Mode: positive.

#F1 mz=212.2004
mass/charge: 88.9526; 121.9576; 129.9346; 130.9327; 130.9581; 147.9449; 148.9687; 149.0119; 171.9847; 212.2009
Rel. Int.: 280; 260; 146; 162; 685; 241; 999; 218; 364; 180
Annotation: Best ion formula, uncertain: C13H26NO+. This spectrum alone may not be enough to confirm it. Some main peaks are unassigned, so the spectrum may be mixed. Retention time: 7.4 min.

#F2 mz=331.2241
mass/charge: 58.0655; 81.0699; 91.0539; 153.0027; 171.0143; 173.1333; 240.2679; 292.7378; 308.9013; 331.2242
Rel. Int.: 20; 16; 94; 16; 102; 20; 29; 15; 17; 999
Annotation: Best ion formula, uncertain: C19H32NaO3+. Another ion of the same compound would help confirm this. Retention time: 7.4 min.

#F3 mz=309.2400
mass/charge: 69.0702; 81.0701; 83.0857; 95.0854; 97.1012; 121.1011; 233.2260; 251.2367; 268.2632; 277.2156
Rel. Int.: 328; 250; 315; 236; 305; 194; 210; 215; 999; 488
ann: C5H9+; C6H9+; C6H11+; C7H11+; C7H13+; C9H13+ loss of C10H20O3; C17H29+ loss of C2H4O3; C17H31O+ loss of C2H2O2; -; C18H29O2+ loss of CH4O
Annotation: Best ion formula, uncertain: C19H33O3+. Confidence 0.75. Retention time: 7.4 min.

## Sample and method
Source: Mus musculus
Instrument: Q Exactive
This injection: method: C18 reverse phase, positive mode, Q Exactive; treatment: control (no sleep deprivation); strain: C57BL/6N; material: serum; health: healthy; extract: methanol-water (4:1)
Project: ONR Primary - plasma
Repository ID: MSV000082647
